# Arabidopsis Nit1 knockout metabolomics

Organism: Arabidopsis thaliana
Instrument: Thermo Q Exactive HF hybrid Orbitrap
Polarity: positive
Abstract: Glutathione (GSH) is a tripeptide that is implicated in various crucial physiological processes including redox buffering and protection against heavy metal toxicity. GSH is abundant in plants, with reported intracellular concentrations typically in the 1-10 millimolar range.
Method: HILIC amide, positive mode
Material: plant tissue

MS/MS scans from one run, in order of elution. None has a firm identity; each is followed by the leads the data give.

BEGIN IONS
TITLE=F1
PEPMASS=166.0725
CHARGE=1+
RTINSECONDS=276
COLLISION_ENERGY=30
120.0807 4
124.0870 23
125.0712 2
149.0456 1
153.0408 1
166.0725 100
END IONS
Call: Best ion formula, uncertain: C6H8N5O+.

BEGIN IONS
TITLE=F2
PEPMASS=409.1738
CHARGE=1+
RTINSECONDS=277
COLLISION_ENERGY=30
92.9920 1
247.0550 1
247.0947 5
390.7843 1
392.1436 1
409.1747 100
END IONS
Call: C18H30KN2O6+; most likely C18H30N2O6 as [M+K]+. No structure assigned. This ion alone may not settle the call. Confidence 0.75.
Fragment ions: 247.0947 C9H20KO5+ (loss of C9H10N2O); 409.1747 C18H30KN2O6+ (precursor)

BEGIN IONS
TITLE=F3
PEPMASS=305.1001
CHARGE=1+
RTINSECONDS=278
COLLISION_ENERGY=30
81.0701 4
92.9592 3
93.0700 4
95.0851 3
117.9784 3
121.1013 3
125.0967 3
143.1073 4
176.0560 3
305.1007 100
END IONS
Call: C14H18NaO6+; most likely C14H18O6 as [M+Na]+. No structure assigned. A better scan would help confirm this. Confidence 0.72.
Fragment ions: 81.0701 C6H9+; 93.0700 C7H9+; 95.0851 C7H11+; 121.1013 C9H13+ (loss of C5H5NaO6); 125.0967 C8H13O+ (loss of C6H5NaO5); 143.1073 C8H15O2+ (loss of C6H3NaO4); 305.1007 C14H18NaO6+ (precursor)

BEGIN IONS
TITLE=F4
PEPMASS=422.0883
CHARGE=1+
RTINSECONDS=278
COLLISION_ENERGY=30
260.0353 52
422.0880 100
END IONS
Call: Best ion formula, uncertain: C17H21NNaO8S+. Confidence 0.67.
Fragment ions: 260.0353 C11H11NNaO3S+ (loss of C6H10O5); 422.0880 C17H21NNaO8S+ (precursor)

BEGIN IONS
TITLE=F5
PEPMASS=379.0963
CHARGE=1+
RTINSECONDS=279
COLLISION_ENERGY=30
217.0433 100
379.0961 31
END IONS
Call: Best ion formula, uncertain: C17H19N2O6S+. Confidence 0.67.
Candidates for C17H18N2O6S [M+H]+, with the chance of each: Hydroxycamalexin-O-hexoside, OCC1OC(Oc2ccc3[nH]cc(-c4nccs4)c3c2)C(O)C(O)C1O: 0.20; Cc1cc(-c2ccco2)c(C#N)c(=S)n1C1OC(CO)C(O)C(O)C1O: 0.05; something else: 0.75
Fragment ions: 217.0433 C11H9N2OS+ (loss of C6H10O5); 379.0961 C17H19N2O6S+ (precursor)

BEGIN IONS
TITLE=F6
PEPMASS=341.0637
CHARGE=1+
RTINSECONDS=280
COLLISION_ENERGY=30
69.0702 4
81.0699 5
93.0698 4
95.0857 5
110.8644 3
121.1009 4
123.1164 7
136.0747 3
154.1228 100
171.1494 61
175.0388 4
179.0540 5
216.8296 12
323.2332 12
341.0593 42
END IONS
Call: Ion formula C13H18KO8+; adduct and structure open. This ion alone may not settle the call. Some main peaks are unassigned, so the spectrum may be mixed.

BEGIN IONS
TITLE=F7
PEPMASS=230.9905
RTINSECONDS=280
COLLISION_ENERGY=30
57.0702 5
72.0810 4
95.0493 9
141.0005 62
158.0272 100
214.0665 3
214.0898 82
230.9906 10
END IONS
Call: No formula scored well. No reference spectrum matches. The spectrum may be mixed.

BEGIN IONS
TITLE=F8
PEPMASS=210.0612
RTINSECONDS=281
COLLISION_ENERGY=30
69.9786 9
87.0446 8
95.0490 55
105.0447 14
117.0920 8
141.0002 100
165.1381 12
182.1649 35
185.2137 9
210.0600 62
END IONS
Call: No formula scored well. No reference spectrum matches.

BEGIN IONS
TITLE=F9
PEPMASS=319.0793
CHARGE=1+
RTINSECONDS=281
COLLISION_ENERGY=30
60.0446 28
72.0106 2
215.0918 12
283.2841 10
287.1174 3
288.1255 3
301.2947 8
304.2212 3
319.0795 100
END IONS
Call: Ion formula C11H20KO8+; adduct and structure open. This ion alone may not settle the call.

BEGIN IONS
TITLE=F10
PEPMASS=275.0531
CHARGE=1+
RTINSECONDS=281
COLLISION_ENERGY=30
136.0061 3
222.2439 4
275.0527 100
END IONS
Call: Ion formula C9H16KO7+; adduct and structure open. This ion alone may not settle the call.

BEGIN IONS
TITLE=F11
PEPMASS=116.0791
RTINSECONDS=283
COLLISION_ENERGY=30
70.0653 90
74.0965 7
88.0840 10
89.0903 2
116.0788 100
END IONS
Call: No formula scored well. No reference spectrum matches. The spectrum may be mixed.

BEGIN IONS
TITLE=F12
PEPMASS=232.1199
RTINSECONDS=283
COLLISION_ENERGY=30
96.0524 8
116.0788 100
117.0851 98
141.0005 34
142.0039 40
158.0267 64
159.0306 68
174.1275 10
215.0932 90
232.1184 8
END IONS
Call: Precursor loses NH3 to 215.0932. By mass alone: 174.1275 C12H16N+. No formula scored well. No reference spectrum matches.

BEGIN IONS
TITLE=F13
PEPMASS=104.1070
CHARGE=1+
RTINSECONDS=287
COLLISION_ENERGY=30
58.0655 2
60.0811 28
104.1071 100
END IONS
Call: [M]+ of C5H14NO: Choline, C[N+](C)(C)CCO. Class: Organonitrogen compounds. Confidence 0.93.
Candidates for C5H14NO [M]+, with the chance of each: Choline, C[N+](C)(C)CCO: 0.93; something else: 0.07
Fragment ions: 58.0655 C3H8N+ dimethyliminium; 60.0811 C3H10N+ protonated trimethylamine; 104.1071 C5H14NO+ (precursor)

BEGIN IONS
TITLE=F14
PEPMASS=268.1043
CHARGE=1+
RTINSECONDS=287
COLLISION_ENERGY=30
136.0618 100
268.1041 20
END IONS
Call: [M+H]+ of C10H13N5O4; best candidate, uncertain: Adenosine, Nc1ncnc2c1ncn2C1OC(CO)C(O)C1O. A better scan would help confirm this. Confidence 0.68.
Candidates for C10H13N5O4 [M+H]+, with the chance of each: Adenosine, Nc1ncnc2c1ncn2C1OC(CO)C(O)C1O: 0.68; something else: 0.32
Fragment ions: 136.0618 C5H6N5+ (loss of C5H8O4); 268.1041 C10H14N5O4+ (precursor)

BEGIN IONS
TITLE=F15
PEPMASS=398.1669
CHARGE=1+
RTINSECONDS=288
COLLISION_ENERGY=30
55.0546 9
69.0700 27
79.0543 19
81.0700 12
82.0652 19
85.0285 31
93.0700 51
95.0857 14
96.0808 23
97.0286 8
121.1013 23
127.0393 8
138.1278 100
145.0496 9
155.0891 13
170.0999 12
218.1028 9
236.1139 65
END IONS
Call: [M+H]+ of C16H31NO6S2; a weak lead is 8-methylthiooctylglucosinolate, CSCCCCCCCCC(=NO)SC1OC(CO)C(O)C(O)C1O or something close to it. Class: Organooxygen compounds. Confidence 0.63.
Candidates for C16H31NO6S2 [M+H]+, with the chance of each: 8-methylthiooctylglucosinolate, CSCCCCCCCCC(=NO)SC1OC(CO)C(O)C(O)C1O: 0.32; something else: 0.68
Fragment ions: 55.0546 C4H7+; 69.0700 C5H9+; 79.0543 C6H7+; 81.0700 C6H9+; 82.0652 C5H8N+; 85.0285 C4H5O2+; 93.0700 C7H9+; 95.0857 C7H11+; 96.0808 C6H10N+; 97.0286 C5H5O2+; 121.1013 C9H13+; 127.0393 C6H7O3+; 138.1278 C9H16N+; 145.0496 C6H9O4+; 155.0891 C9H15S+; 170.0999 C9H16NS+; 236.1139 C10H22NOS2+ (loss of C6H10O5)

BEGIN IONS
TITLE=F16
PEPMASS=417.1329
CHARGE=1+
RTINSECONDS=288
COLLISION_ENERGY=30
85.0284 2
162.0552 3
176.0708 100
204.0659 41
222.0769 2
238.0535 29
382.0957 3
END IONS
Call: No formula scored well. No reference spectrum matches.

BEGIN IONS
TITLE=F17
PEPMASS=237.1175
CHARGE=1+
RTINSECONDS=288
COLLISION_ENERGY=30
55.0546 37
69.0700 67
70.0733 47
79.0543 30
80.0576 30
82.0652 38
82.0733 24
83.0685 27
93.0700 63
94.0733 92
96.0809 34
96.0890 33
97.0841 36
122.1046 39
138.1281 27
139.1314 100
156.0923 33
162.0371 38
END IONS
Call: By mass alone: 96.0809 C6H10N+, 82.0652 C5H8N+, 69.0700 C5H9+, 55.0546 C4H7+. No formula scored well. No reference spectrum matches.

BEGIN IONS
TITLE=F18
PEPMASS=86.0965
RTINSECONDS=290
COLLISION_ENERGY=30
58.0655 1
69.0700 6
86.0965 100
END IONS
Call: C5H12N+; most likely C5H11N as [M+H]+. No structure assigned. Confidence 0.87.
Candidates for C5H11N [M+H]+, with the chance of each: Piperidine, C1CCNCC1: 0.32; something else: 0.68
Fragment ions: 58.0655 C3H8N+ (loss of C2H4); 69.0700 C5H9+ (loss of NH3); 86.0965 C5H12N+ (precursor)

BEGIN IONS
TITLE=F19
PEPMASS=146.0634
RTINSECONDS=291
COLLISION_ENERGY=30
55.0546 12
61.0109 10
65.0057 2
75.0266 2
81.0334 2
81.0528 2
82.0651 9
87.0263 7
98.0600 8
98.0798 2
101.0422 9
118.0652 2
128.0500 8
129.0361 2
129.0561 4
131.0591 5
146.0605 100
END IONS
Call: Precursor loses NH3 to 129.0361, CH3NO to 101.0422, CH4S to 98.0600. Candidate ion formulas, none certain: C6H12NOS+, score 0.89. If C6H12NOS+: peaks explained: 129.0361 C6H9OS+, 101.0422 C5H9S+, 98.0600 C5H8NO+, 87.0263 C4H7S+, 82.0651 C5H8N+, 81.0334 C5H5O+, 75.0266 C3H7S+, 65.0057 CH5OS+, 61.0109 C2H5S+, 55.0546 C4H7+. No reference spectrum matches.

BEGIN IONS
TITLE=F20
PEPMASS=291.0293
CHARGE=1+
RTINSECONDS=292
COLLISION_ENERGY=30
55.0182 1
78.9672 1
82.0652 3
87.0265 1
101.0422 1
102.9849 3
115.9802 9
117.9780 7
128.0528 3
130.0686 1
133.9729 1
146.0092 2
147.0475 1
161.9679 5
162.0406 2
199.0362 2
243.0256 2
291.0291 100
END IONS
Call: Precursor loses CH4S to 243.0256. By mass alone: 82.0652 C5H8N+, 55.0182 C3H3O+. No formula scored well. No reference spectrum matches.

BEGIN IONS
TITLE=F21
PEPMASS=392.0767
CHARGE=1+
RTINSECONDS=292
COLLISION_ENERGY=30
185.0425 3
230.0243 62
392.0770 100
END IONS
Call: C16H19NNaO7S+; most likely C16H19NO7S as [M+Na]+. No structure assigned. This ion alone may not settle the call. Confidence 0.88.
Fragment ions: 230.0243 C10H9NNaO2S+ (loss of C6H10O5); 392.0770 C16H19NNaO7S+ (precursor)

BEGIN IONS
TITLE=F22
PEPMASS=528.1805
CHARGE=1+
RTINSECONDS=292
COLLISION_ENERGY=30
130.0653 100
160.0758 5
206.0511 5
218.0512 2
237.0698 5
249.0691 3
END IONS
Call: Best ion formula, uncertain: C26H30N3O7S+. Confidence 0.51.
Fragment ions: 130.0653 C9H8N+; 160.0758 C10H10NO+

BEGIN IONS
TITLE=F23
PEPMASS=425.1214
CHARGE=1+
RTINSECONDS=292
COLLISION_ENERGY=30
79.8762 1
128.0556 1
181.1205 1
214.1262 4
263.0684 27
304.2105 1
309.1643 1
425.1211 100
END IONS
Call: Ion formula C21H22NaO8+; adduct and structure open. A better scan would help confirm this. Confidence 0.95.
Fragment ions: 263.0684 C15H12NaO3+ (loss of C6H10O5); 425.1211 C21H22NaO8+ (precursor)

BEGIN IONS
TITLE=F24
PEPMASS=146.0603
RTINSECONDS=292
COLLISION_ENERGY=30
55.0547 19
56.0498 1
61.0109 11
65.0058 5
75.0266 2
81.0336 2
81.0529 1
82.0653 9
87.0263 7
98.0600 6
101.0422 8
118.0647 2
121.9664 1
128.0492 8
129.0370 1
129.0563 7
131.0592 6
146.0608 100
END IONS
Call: Best ion formula, uncertain: C9H8NO+. Possibly formed in the source. The spectrum may be mixed.

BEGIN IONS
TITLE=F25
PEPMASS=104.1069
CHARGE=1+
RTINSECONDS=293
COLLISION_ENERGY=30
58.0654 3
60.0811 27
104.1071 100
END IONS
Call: [M]+ of C5H14NO: Choline, C[N+](C)(C)CCO. Class: Organonitrogen compounds. Confidence 0.93.
Candidates for C5H14NO [M]+, with the chance of each: Choline, C[N+](C)(C)CCO: 0.93; something else: 0.07
Fragment ions: 58.0654 C3H8N+ dimethyliminium; 60.0811 C3H10N+ protonated trimethylamine; 104.1071 C5H14NO+ (precursor)
